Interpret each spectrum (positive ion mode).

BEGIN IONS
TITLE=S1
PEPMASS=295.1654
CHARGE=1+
84.0446 6 C4H6NO+
86.0965 100 C5H12N+
120.0808 35 C8H10N+ (C7H13NO4 lost)
136.0757 15 C8H10NO+ (C7H13NO3 lost)
150.0775 22
165.0547 8 C9H9O3+ (C6H14N2O lost)
166.0863 19 C9H12NO2+ (C6H11NO2 lost)
182.0812 16 C9H12NO3+ (C6H11NO lost)
232.0968 5 C13H14NO3+ (C2H9NO lost)
277.1185 9
278.1030 5
295.1676 36 precursor
END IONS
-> C15H23N2O4+; most likely C15H22N2O4 as [M+H]+. No structure assigned. (p = 0.95). RT 2.8 min.
Possible structures for C15H22N2O4 [M+H]+ (probability): 0.19 H-Leu-Tyr-OH, CC(C)CC(N)C(=O)NC(Cc1ccc(O)cc1)C(=O)O | 0.06 Ile-Tyr, CCC(C)C(N)C(=O)NC(Cc1ccc(O)cc1)C(=O)O | 0.75 other

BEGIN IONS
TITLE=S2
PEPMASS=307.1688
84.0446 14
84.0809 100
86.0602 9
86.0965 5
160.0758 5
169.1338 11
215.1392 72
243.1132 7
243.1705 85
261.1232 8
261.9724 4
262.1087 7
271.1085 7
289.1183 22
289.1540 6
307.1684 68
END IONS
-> Low-mass fragments fit 169.1338 C9H17N2O+, 86.0965 C5H12N+, 86.0602 C4H8NO+, 84.0809 C5H10N+, 84.0446 C4H6NO+. Candidate ion formulas, none certain: C13H27N2O4S+ (67% of fragment height). RT 2.6 min.

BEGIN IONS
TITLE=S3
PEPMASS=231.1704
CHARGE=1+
86.0966 100 C5H12N+ (C6H11NO3 lost)
125.0598 4 C7H9O2+ (C4H14N2O lost)
127.0391 8 C6H7O3+ (C5H16N2 lost)
132.1020 13 C6H14NO2+ (C5H9NO lost)
135.0441 4
153.0548 17
167.0704 6
171.0657 6
185.1649 10 C10H21N2O+ (CH2O2 lost)
195.0653 10
231.1710 20 precursor
END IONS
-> C11H23N2O3+; most likely C11H22N2O3 as [M+H]+. No structure assigned. A better scan would help confirm this. (p = 0.76). RT 2.5 min.

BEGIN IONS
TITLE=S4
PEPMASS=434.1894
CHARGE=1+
112.0393 3 C5H6NO2+
112.1122 3 C7H14N+
126.0553 3 C6H8NO2+
127.0868 9 C6H11N2O+
169.0972 23 C8H13N2O2+
201.0696 15
235.0579 4
240.1712 3 C12H22N3O2+ (C5H10N2O2S2 lost)
257.1974 3 C12H25N4O2+ (C5H7NO2S2 lost)
272.1431 4 C12H22N3O2S+ (C5H10N2O2S lost)
306.1307 5 C12H24N3O2S2+ (C5H8N2O2 lost)
323.1570 10 C12H27N4O2S2+ (C5H5NO2 lost)
335.0763 3
335.1139 3
353.0877 5
363.1100 4
381.0781 5
381.1242 3
392.1787 4 C15H30N5O3S2+ (C2H2O lost)
399.0864 4
416.1824 7
434.1899 100 precursor
END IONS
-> Best ion formula, uncertain: C17H32N5O4S2+. (p = 0.53). RT 1.1 min.

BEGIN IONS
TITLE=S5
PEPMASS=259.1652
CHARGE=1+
83.0492 5 C5H7O+ (C7H16N2O3 lost)
84.0807 1 C5H10N+ (C7H13NO4 lost)
86.0965 2 C5H12N+ (C7H11NO4 lost)
95.0857 1 C7H11+ (C5H12N2O4 lost)
96.0444 1 C5H6NO+ (C7H17NO3 lost)
101.0598 27 C5H9O2+ (C7H14N2O2 lost)
111.0441 25 C6H7O2+ (C6H16N2O2 lost)
112.0758 3 C6H10NO+ (C6H13NO3 lost)
114.0550 8 C5H8NO2+ (C7H15NO2 lost)
121.0651 1 C8H9O+ (C4H14N2O3 lost)
127.0501 1 C5H7N2O2+ (C7H16O2 lost)
129.0546 30 C6H9O3+ (C6H14N2O lost)
130.0861 2 C6H12NO2+ (C6H11NO2 lost)
147.0652 25 C6H11O4+ (C6H12N2 lost)
154.0863 3 C8H12NO2+ (C4H11NO2 lost)
162.0911 2 C10H12NO+ (C2H11NO3 lost)
170.1180 2 C9H16NO2+ (C3H7NO2 lost)
180.1020 3 C10H14NO2+ (C2H9NO2 lost)
198.1125 21 C10H16NO3+ (C2H7NO lost)
216.1232 7 C10H18NO4+ (C2H5N lost)
241.1177 2
259.1655 100 precursor
END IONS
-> Best ion formula, uncertain: C12H23N2O4+. (p = 0.65). RT 1.1 min.

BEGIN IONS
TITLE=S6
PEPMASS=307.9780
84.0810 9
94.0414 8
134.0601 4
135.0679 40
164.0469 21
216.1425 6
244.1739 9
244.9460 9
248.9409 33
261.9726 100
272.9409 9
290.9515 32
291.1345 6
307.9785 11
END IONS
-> Reads as metal adduct ion. (p = 0.51). RT 2.6 min.

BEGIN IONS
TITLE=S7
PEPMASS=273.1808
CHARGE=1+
86.0967 2 C5H12N+ (C8H13NO4 lost)
87.0442 2 C4H7O2+ (C9H18N2O2 lost)
93.0700 2 C7H9+ (C6H16N2O4 lost)
111.0442 3 C6H7O2+ (C7H18N2O2 lost)
114.0551 2 C5H8NO2+ (C8H17NO2 lost)
121.0650 2 C8H9O+ (C5H16N2O3 lost)
134.0968 2 C9H12N+ (C4H13NO4 lost)
135.0805 2 C9H11O+ (C4H14N2O3 lost)
143.0704 2 C7H11O3+ (C6H14N2O lost)
152.1068 2 C9H14NO+ (C4H11NO3 lost)
154.0864 4 C8H12NO2+ (C5H13NO2 lost)
162.0914 3 C10H12NO+ (C3H13NO3 lost)
170.1180 2 C9H16NO2+ (C4H9NO2 lost)
180.1019 4 C10H14NO2+ (C3H11NO2 lost)
186.1129 2 C9H16NO3+ (C4H9NO lost)
198.1126 2 C10H16NO3+ (C3H9NO lost)
212.1283 25 C11H18NO3+ (C2H7NO lost)
226.1098 2
230.1390 7 C11H20NO4+ (C2H5N lost)
240.1261 3
255.1481 4
273.1815 100 precursor
END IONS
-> Best ion formula, uncertain: C13H25N2O4+. (p = 0.52). RT 2.6 min.

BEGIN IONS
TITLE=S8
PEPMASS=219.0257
86.0966 11
87.0442 8 C4H7O2+ (C3H4N2S2 lost)
101.0599 5 C5H9O2+ (C2H2N2S2 lost)
127.0325 100 C5H7N2S+ (C2H4O2S lost)
132.1020 16
143.0274 7 C5H7N2OS+ (C2H4OS lost)
146.0601 5
153.0119 14 C6H5N2OS+ (CH6OS lost)
154.0197 6
171.0224 87 C6H7N2O2S+ (CH4S lost)
172.0302 15 C6H8N2O2S+•
173.1292 10
219.0260 79 precursor
END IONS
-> C7H11N2O2S2+; most likely C7H10N2O2S2 as [M+H]+. No structure assigned. (p = 0.77). RT 1.8 min.

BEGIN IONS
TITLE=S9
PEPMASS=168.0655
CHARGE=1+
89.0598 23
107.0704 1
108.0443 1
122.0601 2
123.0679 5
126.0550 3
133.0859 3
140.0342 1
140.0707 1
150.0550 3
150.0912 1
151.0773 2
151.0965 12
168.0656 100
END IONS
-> C8H10NO3+; most likely C8H9NO3 as [M+H]+. No structure assigned. RT 1.1 min.

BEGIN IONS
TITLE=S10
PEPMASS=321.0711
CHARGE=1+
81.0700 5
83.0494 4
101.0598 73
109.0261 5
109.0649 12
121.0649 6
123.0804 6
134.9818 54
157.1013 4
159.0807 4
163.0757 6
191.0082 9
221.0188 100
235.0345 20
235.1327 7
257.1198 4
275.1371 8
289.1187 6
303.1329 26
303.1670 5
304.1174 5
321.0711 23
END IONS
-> Low-mass fragments fit 123.0804 C8H11O+, 121.0649 C8H9O+, 109.0649 C7H9O+, 101.0598 C5H9O2+, 81.0700 C6H9+. Candidate ion formulas, none certain: C10H19NaO8P+ (70% of fragment height). RT 3.5 min.

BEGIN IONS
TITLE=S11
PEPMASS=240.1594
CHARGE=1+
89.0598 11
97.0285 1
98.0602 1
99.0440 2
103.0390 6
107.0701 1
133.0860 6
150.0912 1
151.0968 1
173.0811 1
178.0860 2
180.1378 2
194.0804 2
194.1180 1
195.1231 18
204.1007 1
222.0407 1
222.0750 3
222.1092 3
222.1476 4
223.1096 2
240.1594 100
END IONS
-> The ion is C13H22NO3+. This ion alone may not settle the call. RT 1.5 min.

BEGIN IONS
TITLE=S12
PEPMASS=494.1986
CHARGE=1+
84.0445 24 C4H6NO+
96.0444 5 C5H6NO+
98.0600 4 C5H8NO+
102.0551 14 C4H8NO2+
116.0707 12 C5H10NO2+
126.0551 35 C6H8NO2+
130.0500 15 C5H8NO3+
138.0551 100 C7H8NO2+
144.0656 25 C6H10NO3+
148.0605 93 C5H10NO4+
168.0657 19 C8H10NO3+
186.0762 16 C8H12NO4+
291.1186 14 C11H19N2O7+
301.1397 18 C13H21N2O6+ (C6H11NO6 lost)
329.1349 14 C14H21N2O7+ (C5H11NO5 lost)
END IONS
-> Tentatively CC(=O)NC1C(O)OC(CO)C(O)C1OC(C)C(=O)NC(C)C(=O)NC(CCC(=O)O)C(=O)O or a related isomer (C19H31N3O12, [M+H]+). (p = 0.59). RT 1.3 min.
Possible structures for C19H31N3O12 [M+H]+ (probability): 0.59 CC(=O)NC1C(O)OC(CO)C(O)C1OC(C)C(=O)NC(C)C(=O)NC(CCC(=O)O)C(=O)O | 0.41 other

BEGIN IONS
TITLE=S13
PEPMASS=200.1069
80.0497 24 C5H6N+ (C8H8O lost)
93.0700 4 C7H9+ (C6H5NO lost)
121.0649 100 C8H9O+ (C5H5N lost)
200.1072 17 precursor
END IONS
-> The ion is C13H14NO+. (p = 1.00). RT 1.7 min.
Possible structures (probability): 0.49 4-(2-pyridin-1-ium-1-ylethyl)phenolate, [O-]c1ccc(CC[n+]2ccccc2)cc1 as [M]+ | 0.07 2-(2-pyridin-1-ium-1-ylethyl)phenol, Oc1ccccc1CC[n+]1ccccc1 as [M]+ | 0.44 other

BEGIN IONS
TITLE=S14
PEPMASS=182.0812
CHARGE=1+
94.0652 1 C6H8N+ (C3H4O3 lost)
108.0443 1 C6H6NO+ (C3H6O2 lost)
108.0807 1 C7H10N+ (C2H2O3 lost)
110.0601 1 C6H8NO+ (C3H4O2 lost)
120.0808 1 C8H10N+ (CH2O3 lost)
122.0601 10 C7H8NO+ (C2H4O2 lost)
123.0679 5 C7H9NO+•
124.0759 1 C7H10NO+ (C2H2O2 lost)
136.0757 5 C8H10NO+ (CH2O2 lost)
136.1116 1
137.0959 2
140.0706 1 C7H10NO2+ (C2H2O lost)
150.0551 11 C8H8NO2+ (CH4O lost)
154.0861 2 C8H12NO2+ (CO lost)
164.0704 3 C9H10NO2+ (H2O lost)
164.1070 12
164.1434 1
182.0812 100 precursor
END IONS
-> The ion is C9H12NO3+. (p = 1.00). RT 3.0 min.

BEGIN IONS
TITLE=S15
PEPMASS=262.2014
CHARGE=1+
83.0857 12 C6H11+ (C7H17NO4 lost)
85.0285 2 C4H5O2+ (C9H23NO2 lost)
97.0649 4 C6H9O+ (C7H19NO3 lost)
100.0757 3
107.0856 3 C8H11+ (C5H17NO4 lost)
109.0648 4 C7H9O+ (C6H19NO3 lost)
111.0805 5 C7H11O+ (C6H17NO3 lost)
125.0961 6 C8H13O+ (C5H15NO3 lost)
128.0706 3
129.0910 3 C7H13O2+ (C6H15NO2 lost)
141.0546 9 C7H9O3+ (C6H19NO lost)
149.0962 2 C10H13O+ (C3H15NO3 lost)
153.0909 2
167.0705 2
181.0861 2
191.1067 2
199.0965 14
209.0814 2
209.1172 4
227.0917 3
245.1021 8
262.2014 100 precursor
END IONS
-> Best ion formula, uncertain: C13H28NO4+. A better scan would help confirm this. (p = 0.88). RT 3.4 min.

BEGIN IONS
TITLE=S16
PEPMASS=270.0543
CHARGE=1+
87.0442 25 C4H7O2+ (C6H5N3O2S lost)
89.0598 48 C4H9O2+ (C6H3N3O2S lost)
103.0390 100 C4H7O3+ (C6H5N3OS lost)
108.0445 14 C6H6NO+ (C4H6N2O3S lost)
110.0602 29 C6H8NO+ (C4H4N2O3S lost)
121.0860 23
131.0703 23
133.0860 46
136.0394 36 C7H6NO2+ (C3H6N2O2S lost)
140.0165 43 C6H6NOS+ (C4H6N2O3 lost)
142.0499 22 C6H8NO3+ (C4H4N2OS lost)
167.0275 70 C7H7N2OS+ (C3H5NO3 lost)
195.0225 18 C8H7N2O2S+ (C2H5NO2 lost)
207.1232 32
211.0715 60 C9H11N2O4+ (CHNS lost)
211.1441 21
235.1180 26
243.0437 13 C9H11N2O4S+ (HCN lost)
252.0850 15
252.1220 14
253.1294 37
270.0552 21 precursor
END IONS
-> Best ion formula, uncertain: C10H12N3O4S+. (p = 0.77). RT 2.3 min.

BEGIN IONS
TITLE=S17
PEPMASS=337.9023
86.0965 5
102.0551 8 C4H8NO2+
120.0809 6 C8H10N+ phenylalanine immonium
144.0656 12 C6H10NO3+ (C3Br2 lost)
145.0969 7
166.0863 5
173.0928 5
212.9784 30 C8H8BrNO+•
274.1089 7
278.8653 14 C7H5Br2O2+ (C2H5NO lost)
291.8969 100 C8H8Br2NO+ (CH2O2 lost)
292.1190 7
302.1014 6
302.8658 6 C9H5Br2O2+ (H2O + NH3 lost)
303.1339 26
320.1148 19
320.1519 9
320.8765 10 C9H7Br2O3+ (NH3 lost)
321.1045 4
321.1432 14
337.9030 9 precursor
END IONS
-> Best structure, with high confidence: 3,5-Dibromo-L-tyrosine, NC(Cc1cc(Br)c(O)c(Br)c1)C(=O)O (C9H9Br2NO3, [M+H]+). Class: Carboxylic acids and derivatives. A better scan would help confirm this. (p = 0.93). RT 3.1 min.
Possible structures for C9H9Br2NO3 [M+H]+ (probability): 0.93 3,5-Dibromo-L-tyrosine, NC(Cc1cc(Br)c(O)c(Br)c1)C(=O)O | 0.07 other

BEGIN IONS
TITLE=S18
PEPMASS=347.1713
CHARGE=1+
84.0810 100 C5H10N+
86.0967 6 C5H12N+
126.0552 7 C6H8NO2+
138.0551 53 C7H8NO2+
144.0656 8 C6H10NO3+
168.0655 9 C8H10NO3+ (C9H13N3O lost)
247.0717 70 C12H11N2O4+ (C5H12N2 lost)
313.1180 5
330.1503 4
END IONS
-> C17H23N4O4+; most likely C17H22N4O4 as [M+H]+. No structure assigned. (p = 0.79). RT 1.5 min.
Possible structures for C17H22N4O4 [M+H]+ (probability): 0.41 Chromophore (lys-tyr-gly), NCCCCC(N)C1=NC(=Cc2ccc(O)cc2)C(=O)N1CC(=O)O | 0.59 other

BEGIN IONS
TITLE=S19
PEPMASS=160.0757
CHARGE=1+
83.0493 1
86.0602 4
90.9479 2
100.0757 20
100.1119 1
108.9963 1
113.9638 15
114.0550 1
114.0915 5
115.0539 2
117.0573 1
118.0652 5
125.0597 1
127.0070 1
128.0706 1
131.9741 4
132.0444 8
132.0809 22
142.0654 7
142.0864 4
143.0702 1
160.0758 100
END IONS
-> C10H10NO+; most likely C10H9NO as [M+H]+. No structure assigned. RT 2.0 min.

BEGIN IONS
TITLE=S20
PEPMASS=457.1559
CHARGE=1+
81.0337 100 C5H5O+
84.0811 7
85.0286 32 C4H5O2+
86.0602 8
86.0967 7
97.0285 32 C5H5O2+
99.0441 58 C5H7O2+
103.0391 9 C4H7O3+
111.0442 10 C6H7O2+
113.0234 11 C5H5O3+
113.0598 79 C6H9O2+
115.0392 9 C5H7O3+
127.0392 29 C6H7O3+
141.0549 8 C7H9O3+
143.0703 7 C7H11O3+
143.0822 11
145.0496 22 C6H9O4+
149.0446 40 C5H9O5+
159.0654 55 C7H11O4+
404.1017 9
422.1100 13
440.1244 8
END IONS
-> Best ion formula, uncertain: C17H29O14+. This ion alone may not settle the call. (p = 0.88). RT 1.0 min.

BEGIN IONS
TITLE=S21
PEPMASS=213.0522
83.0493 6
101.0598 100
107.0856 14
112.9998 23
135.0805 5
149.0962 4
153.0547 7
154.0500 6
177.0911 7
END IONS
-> Candidate ion formulas, none certain: C6H14O6P+ (42% of fragment height). Top candidate: [M+H]+ of C6H13O6P. Assuming C6H14O6P+: main product ions: 112.9998 CH6O4P+, 101.0598 C5H9O2+, 83.0493 C5H7O+. RT 3.5 min.

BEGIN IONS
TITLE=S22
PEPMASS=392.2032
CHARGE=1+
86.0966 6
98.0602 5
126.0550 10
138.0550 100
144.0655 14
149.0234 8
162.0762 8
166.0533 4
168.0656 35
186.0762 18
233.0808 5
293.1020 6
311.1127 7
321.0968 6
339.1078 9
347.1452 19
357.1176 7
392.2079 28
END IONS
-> Losses from the precursor: C2H7N to 347.1452. Low-mass fragments fit 168.0656 C8H10NO3+, 162.0762 C6H12NO4+, 144.0655 C6H10NO3+, 138.0550 C7H8NO2+, 126.0550 C6H8NO2+, 98.0602 C5H8NO+, 86.0966 C5H12N+. RT 2.7 min.

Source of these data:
Source given for the study: environmental samples
Mass spectrometer: Q Exactive
Study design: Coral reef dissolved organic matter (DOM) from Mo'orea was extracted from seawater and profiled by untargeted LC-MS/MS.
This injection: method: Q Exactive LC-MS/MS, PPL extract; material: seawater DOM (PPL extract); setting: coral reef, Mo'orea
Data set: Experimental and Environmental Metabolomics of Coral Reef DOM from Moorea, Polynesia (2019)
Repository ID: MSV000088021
